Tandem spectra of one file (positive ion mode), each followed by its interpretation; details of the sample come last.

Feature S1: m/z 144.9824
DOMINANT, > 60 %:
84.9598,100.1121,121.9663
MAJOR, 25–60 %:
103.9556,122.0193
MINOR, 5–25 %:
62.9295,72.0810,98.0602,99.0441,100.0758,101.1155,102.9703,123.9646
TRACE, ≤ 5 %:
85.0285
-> Reads as inorganic or metal-containing ion. Retention time: 229 s.

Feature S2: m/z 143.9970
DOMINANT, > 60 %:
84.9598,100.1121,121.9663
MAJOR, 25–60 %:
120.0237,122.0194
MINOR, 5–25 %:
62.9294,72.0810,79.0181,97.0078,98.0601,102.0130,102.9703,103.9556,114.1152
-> Low-mass fragments fit 79.0181 C5H3O+. Retention time: 230 s.

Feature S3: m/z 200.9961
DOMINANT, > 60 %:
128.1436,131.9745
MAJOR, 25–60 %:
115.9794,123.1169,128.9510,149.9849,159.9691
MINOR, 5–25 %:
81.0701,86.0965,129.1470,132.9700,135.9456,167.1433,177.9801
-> Probably not a sample metabolite as such: iron adduct ion, FeC5H9N2O3+. Retention time: 230 s.

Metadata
Run details: a blank or control run
Accession: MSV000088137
